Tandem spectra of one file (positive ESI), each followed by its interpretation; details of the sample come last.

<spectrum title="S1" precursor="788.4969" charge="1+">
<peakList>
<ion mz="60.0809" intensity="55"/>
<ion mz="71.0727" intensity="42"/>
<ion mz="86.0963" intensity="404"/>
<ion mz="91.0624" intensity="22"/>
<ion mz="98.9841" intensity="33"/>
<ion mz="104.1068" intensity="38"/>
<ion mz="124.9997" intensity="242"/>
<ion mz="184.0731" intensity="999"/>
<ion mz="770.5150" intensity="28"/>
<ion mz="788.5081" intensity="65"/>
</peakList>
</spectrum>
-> Low-mass fragments fit 86.0963 C5H12N+, 60.0809 C3H10N+. No confident formula. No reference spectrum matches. tR 514 s.

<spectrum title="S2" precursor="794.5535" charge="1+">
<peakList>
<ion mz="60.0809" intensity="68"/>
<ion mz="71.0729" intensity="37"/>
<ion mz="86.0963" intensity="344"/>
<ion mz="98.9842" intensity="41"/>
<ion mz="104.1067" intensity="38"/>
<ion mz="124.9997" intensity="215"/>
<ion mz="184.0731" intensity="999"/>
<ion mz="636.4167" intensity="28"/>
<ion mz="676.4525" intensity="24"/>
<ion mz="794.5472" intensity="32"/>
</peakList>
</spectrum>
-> Low-mass fragments fit 86.0963 C5H12N+, 60.0809 C3H10N+. No confident formula. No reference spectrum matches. tR 488 s.

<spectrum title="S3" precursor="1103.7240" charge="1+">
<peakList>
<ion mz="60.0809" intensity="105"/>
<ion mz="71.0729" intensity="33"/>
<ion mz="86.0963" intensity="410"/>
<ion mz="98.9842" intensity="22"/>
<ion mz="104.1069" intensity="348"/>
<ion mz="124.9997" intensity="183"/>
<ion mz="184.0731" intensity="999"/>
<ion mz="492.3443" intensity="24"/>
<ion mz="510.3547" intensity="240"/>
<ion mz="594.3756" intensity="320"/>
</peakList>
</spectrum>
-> Low-mass fragments fit 104.1069 C5H14NO+, 86.0963 C5H12N+, 60.0809 C3H10N+. Commonly read as 104.1069 (choline), though other structures fit. No confident formula. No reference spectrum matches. tR 474 s.

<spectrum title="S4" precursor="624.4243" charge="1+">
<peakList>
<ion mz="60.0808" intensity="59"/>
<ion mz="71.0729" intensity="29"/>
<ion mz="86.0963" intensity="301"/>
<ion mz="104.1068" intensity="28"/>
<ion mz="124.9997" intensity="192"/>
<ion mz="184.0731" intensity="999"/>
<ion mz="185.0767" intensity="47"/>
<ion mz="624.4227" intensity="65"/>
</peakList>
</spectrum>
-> Low-mass fragments fit 86.0963 C5H12N+, 60.0808 C3H10N+. Tentative formulas, best first: C31H63NO9P+ 0.18. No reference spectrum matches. tR 474 s.

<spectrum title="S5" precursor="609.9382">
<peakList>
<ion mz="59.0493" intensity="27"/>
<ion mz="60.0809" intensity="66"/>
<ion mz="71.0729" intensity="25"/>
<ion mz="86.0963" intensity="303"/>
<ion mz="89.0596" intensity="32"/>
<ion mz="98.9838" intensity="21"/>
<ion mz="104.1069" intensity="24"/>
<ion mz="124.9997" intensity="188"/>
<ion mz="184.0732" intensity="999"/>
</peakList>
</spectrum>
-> Low-mass fragments fit 86.0963 C5H12N+, 60.0809 C3H10N+. No confident formula. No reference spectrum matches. tR 461 s.

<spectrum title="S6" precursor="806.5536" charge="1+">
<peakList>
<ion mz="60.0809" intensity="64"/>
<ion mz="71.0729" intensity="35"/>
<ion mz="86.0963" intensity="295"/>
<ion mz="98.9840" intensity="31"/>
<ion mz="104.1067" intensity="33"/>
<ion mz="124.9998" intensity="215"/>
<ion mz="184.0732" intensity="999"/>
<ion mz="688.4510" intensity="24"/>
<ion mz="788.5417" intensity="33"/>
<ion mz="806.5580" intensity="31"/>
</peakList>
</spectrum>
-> C42H81NO11P+; most likely C42H80NO11P as [M+H]+. No structure assigned. Class: Glycerophospholipids. Estimated probability 0.79. tR 479 s.
Assigned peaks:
806.5580 C42H81NO11P+ precursor
124.9998 C2H6O4P+
86.0963 C5H12N+
60.0809 C3H10N+

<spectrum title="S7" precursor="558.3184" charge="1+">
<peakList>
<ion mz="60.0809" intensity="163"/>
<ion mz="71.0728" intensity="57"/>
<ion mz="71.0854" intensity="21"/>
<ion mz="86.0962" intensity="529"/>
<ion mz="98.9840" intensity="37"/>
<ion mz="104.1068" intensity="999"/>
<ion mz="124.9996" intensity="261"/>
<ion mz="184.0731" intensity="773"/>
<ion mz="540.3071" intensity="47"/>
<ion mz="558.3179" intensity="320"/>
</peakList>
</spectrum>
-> A weak lead: LPC 20:5;O, C28H48NO8P, [M+H]+. Estimated probability 0.67. tR 378 s.
Assigned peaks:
558.3179 C28H49NO8P+ precursor
540.3071 C28H47NO7P+ (loss of H2O)
124.9996 C2H6O4P+
104.1068 C5H14NO+
86.0962 C5H12N+
60.0809 C3H10N+

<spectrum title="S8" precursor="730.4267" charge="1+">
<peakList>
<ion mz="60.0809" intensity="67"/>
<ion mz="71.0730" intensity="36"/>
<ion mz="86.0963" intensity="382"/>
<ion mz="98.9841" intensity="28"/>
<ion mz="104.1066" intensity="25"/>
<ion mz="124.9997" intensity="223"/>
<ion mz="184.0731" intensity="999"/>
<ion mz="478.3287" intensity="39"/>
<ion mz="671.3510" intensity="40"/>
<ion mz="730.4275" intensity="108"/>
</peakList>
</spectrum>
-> Best ion formula, uncertain: C35H66NNaO11P+. Class: Glycerophospholipids. Estimated probability 0.89. tR 476 s.
Assigned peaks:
730.4275 C35H66NNaO11P+ precursor
671.3510 C32H57NaO11P+ (loss of C3H9N)
86.0963 C5H12N+
60.0809 C3H10N+

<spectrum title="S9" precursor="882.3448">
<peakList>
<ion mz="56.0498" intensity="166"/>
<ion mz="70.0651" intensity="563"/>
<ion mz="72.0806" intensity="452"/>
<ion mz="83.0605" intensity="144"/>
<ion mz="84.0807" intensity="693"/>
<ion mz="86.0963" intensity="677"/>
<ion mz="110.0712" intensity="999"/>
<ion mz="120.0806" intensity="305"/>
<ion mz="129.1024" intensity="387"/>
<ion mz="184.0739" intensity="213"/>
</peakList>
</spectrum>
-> Low-mass fragments fit 129.1024 C6H13N2O+, 120.0806 C8H10N+, 110.0712 C5H8N3+, 86.0963 C5H12N+, 84.0807 C5H10N+, 83.0605 C4H7N2+, 72.0806 C4H10N+, 70.0651 C4H8N+, 56.0498 C3H6N+. Commonly read as 120.0806 (phenylalanine immonium), 110.0712 (histidine immonium), 84.0807 (lysine or pipecolate immonium), though other structures fit. No confident formula. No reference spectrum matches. tR 385 s.

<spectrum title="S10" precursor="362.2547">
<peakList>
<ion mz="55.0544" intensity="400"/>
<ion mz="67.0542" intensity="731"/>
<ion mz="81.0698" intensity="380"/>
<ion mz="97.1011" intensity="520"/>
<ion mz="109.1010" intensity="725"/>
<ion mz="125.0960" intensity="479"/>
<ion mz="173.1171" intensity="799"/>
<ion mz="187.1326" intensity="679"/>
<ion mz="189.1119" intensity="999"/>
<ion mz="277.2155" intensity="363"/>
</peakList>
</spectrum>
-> Low-mass fragments fit 173.1171 C9H17O3+, 125.0960 C8H13O+, 109.1010 C8H13+, 97.1011 C7H13+, 81.0698 C6H9+, 67.0542 C5H7+, 55.0544 C4H7+. No confident formula. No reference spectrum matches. tR 381 s.

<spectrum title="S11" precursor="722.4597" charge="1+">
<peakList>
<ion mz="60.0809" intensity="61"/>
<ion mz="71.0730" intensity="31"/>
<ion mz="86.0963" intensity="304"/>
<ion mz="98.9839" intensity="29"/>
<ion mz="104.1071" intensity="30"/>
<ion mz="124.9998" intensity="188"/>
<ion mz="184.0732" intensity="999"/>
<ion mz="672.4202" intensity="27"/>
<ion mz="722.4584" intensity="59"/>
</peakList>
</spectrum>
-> Probably PC 28:2;O3, C36H68NO11P, as [M+H]+. Estimated probability 0.70. tR 484 s.
Assigned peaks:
722.4584 C36H69NO11P+ precursor
124.9998 C2H6O4P+
86.0963 C5H12N+
60.0809 C3H10N+

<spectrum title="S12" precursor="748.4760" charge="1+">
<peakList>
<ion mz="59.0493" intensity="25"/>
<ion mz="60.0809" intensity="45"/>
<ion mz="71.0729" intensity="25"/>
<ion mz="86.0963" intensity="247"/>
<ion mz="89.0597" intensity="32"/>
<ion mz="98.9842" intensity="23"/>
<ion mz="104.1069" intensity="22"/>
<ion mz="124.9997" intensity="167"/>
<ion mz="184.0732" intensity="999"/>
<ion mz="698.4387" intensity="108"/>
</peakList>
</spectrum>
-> A weak lead: PC 30:3;O3, C38H70NO11P, [M+H]+. Estimated probability 0.62. tR 496 s.
Assigned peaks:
698.4387 C37H65NO9P+ (loss of CH6O2)
124.9997 C2H6O4P+
86.0963 C5H12N+
60.0809 C3H10N+

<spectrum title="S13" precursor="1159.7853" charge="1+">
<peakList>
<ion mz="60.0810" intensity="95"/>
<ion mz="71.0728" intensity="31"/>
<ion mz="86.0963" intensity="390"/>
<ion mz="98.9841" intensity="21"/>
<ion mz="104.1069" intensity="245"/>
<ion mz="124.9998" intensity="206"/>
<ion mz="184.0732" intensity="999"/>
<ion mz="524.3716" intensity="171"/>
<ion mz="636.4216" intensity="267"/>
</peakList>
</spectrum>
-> Low-mass fragments fit 104.1069 C5H14NO+, 86.0963 C5H12N+, 60.0810 C3H10N+. Commonly read as 104.1069 (choline), though other structures fit. No confident formula. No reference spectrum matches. tR 494 s.

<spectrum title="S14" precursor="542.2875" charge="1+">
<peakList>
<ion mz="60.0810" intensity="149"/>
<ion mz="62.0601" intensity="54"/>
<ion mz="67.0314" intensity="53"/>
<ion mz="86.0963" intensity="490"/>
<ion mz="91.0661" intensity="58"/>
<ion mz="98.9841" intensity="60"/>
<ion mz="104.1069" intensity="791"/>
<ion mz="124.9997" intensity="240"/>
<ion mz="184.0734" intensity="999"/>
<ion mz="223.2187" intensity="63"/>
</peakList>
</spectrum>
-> Tentative formulas, best first: C27H45NO8P+ 0.87. Under C27H45NO8P+: fragment formulas: 124.9997 C2H6O4P+, 104.1069 C5H14NO+, 98.9841 H4O4P+, 86.0963 C5H12N+, 62.0601 C2H8NO+, 60.0810 C3H10N+. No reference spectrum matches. tR 382 s.

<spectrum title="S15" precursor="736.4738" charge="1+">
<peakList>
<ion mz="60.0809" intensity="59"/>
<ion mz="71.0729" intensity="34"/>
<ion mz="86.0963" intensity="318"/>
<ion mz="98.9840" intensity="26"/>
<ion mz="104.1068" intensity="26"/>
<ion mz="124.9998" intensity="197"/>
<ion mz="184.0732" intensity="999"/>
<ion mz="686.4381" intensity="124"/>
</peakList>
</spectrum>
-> Low-mass fragments fit 86.0963 C5H12N+, 60.0809 C3H10N+. Tentative formulas, best first: C37H71NO11P+ 0.33. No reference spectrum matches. tR 510 s.

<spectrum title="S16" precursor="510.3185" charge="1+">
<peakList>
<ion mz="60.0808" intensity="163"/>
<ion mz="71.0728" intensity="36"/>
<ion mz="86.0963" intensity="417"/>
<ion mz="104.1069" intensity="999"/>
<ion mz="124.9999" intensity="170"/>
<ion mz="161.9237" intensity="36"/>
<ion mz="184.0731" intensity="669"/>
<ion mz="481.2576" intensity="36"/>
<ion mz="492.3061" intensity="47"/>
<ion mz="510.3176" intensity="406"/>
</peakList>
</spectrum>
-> A weak lead: LPC 16:1;O, C24H48NO8P, [M+H]+. Estimated probability 0.94. tR 414 s.
Assigned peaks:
510.3176 C24H49NO8P+ precursor
492.3061 C24H47NO7P+ (loss of H2O)
124.9999 C2H6O4P+
104.1069 C5H14NO+
86.0963 C5H12N+
60.0808 C3H10N+

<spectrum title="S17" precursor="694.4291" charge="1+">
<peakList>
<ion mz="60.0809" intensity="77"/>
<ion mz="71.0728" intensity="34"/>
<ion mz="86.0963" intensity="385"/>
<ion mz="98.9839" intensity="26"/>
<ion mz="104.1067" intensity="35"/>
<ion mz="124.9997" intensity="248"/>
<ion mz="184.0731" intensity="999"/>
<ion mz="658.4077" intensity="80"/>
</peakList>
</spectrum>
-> Low-mass fragments fit 86.0963 C5H12N+, 60.0809 C3H10N+. Tentative formulas, best first: C34H65NO11P+ 0.49; C39H61NNaO8+ 0.09. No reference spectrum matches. tR 458 s.

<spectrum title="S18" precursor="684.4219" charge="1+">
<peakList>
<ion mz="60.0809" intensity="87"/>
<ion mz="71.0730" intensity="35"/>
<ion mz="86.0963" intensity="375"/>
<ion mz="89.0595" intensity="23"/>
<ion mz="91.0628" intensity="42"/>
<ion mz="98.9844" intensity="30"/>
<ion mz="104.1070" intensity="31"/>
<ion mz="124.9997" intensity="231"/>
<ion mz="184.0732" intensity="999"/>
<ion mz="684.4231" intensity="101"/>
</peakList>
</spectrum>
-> Best ion formula, uncertain: C34H64NNaO9P+. Another ion of the same compound would help confirm this. Estimated probability 0.66. tR 496 s.
Assigned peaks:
684.4231 C34H64NNaO9P+ precursor
86.0963 C5H12N+
60.0809 C3H10N+

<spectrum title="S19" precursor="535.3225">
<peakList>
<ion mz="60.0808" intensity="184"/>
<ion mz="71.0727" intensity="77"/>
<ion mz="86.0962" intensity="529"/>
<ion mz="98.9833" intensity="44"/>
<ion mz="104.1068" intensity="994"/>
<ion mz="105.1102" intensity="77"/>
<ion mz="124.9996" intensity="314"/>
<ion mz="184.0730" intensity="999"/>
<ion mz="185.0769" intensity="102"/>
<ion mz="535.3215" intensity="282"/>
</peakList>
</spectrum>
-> Probably PC 18:2, C26H48NO8P, as [M+H]+. The selected precursor is its M+1 isotope peak. Estimated probability 0.80. tR 394 s.

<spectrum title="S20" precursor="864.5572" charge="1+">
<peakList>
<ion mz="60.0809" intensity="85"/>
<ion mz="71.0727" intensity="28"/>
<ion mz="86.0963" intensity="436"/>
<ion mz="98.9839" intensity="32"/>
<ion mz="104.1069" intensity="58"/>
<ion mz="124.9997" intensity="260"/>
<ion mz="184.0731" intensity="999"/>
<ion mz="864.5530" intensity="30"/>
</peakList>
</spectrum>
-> Low-mass fragments fit 104.1069 C5H14NO+, 86.0963 C5H12N+, 60.0809 C3H10N+. No confident formula. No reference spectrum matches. tR 400 s.

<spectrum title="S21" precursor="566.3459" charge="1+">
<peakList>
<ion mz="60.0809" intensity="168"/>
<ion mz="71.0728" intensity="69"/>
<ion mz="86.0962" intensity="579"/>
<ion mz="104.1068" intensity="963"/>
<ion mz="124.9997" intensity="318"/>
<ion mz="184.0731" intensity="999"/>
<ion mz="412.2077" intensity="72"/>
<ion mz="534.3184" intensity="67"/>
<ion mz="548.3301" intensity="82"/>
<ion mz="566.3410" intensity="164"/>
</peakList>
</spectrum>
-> A weak lead: PC 19:1;O, C27H52NO9P, [M+H]+. Estimated probability 0.86. tR 379 s.
Assigned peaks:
566.3410 C27H53NO9P+ precursor
534.3184 C26H49NO8P+ (loss of CH4O)
412.2077 C17H35NO8P+ (loss of C10H18O)
124.9997 C2H6O4P+
104.1068 C5H14NO+
86.0962 C5H12N+
60.0809 C3H10N+

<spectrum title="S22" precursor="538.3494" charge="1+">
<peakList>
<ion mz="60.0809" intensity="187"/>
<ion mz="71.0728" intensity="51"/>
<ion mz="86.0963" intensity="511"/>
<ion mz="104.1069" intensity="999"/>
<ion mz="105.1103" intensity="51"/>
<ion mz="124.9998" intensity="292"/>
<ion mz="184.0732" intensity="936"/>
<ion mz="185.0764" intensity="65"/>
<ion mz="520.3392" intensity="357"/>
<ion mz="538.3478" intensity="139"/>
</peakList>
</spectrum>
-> Probably LPC 18:1;O, C26H52NO8P, as [M+H]+. Estimated probability 0.89. tR 388 s.
Assigned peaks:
538.3478 C26H53NO8P+ precursor
520.3392 C26H51NO7P+ (loss of H2O)
124.9998 C2H6O4P+
104.1069 C5H14NO+
86.0963 C5H12N+
60.0809 C3H10N+

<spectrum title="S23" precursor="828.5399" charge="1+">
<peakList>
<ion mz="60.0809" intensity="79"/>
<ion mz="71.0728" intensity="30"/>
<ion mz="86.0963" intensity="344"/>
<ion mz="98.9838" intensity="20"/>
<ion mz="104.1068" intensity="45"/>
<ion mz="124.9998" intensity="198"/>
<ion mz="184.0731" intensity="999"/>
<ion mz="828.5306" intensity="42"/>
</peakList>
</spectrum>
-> Best ion formula, uncertain: C44H79NO11P+. Class: Glycerophospholipids. Estimated probability 0.87. tR 473 s.
Assigned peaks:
828.5306 C44H79NO11P+ precursor
124.9998 C2H6O4P+
104.1068 C5H14NO+
86.0963 C5H12N+
60.0809 C3H10N+

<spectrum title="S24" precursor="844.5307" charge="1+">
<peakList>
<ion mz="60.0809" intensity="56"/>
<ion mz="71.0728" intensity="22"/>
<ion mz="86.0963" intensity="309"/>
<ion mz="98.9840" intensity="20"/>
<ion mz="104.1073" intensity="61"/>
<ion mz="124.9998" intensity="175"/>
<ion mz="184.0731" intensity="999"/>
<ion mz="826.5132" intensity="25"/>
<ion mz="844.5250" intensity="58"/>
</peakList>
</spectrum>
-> Low-mass fragments fit 104.1073 C5H14NO+, 86.0963 C5H12N+, 60.0809 C3H10N+. No confident formula. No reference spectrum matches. tR 449 s.

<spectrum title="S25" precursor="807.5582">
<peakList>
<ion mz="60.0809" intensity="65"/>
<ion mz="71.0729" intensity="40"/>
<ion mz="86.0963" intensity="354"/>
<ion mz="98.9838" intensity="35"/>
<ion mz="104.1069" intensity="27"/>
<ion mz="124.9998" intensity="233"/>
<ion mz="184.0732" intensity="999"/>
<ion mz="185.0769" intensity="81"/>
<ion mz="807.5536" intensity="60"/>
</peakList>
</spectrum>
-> The ion is C42H81NO11P+. Class: Glycerophospholipids. The selected precursor is its M+1 isotope peak. Estimated probability 0.90. tR 509 s.

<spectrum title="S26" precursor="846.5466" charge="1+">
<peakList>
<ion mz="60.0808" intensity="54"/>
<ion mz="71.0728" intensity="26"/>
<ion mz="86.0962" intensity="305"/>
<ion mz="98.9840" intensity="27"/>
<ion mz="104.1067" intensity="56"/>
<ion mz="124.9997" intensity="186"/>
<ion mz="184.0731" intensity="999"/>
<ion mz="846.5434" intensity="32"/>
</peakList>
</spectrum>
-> A weak lead: PC 36:4;O4, C44H80NO12P, [M+H]+. Estimated probability 0.51. tR 448 s.
Assigned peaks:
846.5434 C44H81NO12P+ precursor
124.9997 C2H6O4P+
104.1067 C5H14NO+
86.0962 C5H12N+
60.0808 C3H10N+

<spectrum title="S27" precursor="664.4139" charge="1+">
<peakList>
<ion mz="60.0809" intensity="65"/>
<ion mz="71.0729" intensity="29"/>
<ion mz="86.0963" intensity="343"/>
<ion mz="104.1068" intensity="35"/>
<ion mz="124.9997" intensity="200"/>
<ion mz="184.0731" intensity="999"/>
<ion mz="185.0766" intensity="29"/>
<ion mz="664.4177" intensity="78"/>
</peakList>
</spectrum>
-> Best ion formula, uncertain: C33H63NO10P+. tR 495 s.
Assigned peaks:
664.4177 C33H63NO10P+ precursor
124.9997 C2H6O4P+
86.0963 C5H12N+
60.0809 C3H10N+

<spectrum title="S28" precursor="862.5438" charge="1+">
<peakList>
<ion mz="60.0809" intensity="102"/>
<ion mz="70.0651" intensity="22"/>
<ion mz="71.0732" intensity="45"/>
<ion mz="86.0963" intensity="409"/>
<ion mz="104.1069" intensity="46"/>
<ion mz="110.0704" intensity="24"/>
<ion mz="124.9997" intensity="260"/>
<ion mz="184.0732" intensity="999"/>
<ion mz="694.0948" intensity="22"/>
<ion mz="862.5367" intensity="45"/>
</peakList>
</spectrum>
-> Low-mass fragments fit 86.0963 C5H12N+, 60.0809 C3H10N+. No confident formula. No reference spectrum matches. tR 412 s.

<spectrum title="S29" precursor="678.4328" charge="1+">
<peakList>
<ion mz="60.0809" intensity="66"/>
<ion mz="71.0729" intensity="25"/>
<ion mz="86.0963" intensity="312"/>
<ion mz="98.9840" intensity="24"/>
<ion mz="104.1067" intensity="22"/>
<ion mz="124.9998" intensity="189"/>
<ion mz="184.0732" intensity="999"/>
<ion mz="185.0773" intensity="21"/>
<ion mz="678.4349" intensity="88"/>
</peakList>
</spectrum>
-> Tentative formulas, best first: C34H65NO10P+ 0.79; C39H61NNaO7+ 0.17. Under C34H65NO10P+: fragments: 124.9998 C2H6O4P+, 86.0963 C5H12N+, 60.0809 C3H10N+. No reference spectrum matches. tR 482 s.

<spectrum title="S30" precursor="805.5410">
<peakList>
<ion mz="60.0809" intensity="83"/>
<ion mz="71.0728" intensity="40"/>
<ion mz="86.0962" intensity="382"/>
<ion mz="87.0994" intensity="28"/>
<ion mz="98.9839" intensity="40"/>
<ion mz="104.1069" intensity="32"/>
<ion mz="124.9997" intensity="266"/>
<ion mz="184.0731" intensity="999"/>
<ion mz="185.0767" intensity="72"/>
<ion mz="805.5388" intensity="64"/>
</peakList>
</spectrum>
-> Low-mass fragments fit 86.0962 C5H12N+, 60.0809 C3H10N+. No confident formula. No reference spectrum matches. tR 518 s.

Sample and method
Sample origin: Mus musculus
Acquired on: Q Exactive
Extract: 70% methanol
Material: blood serum
Project: BAAT knockout mouse metabolome
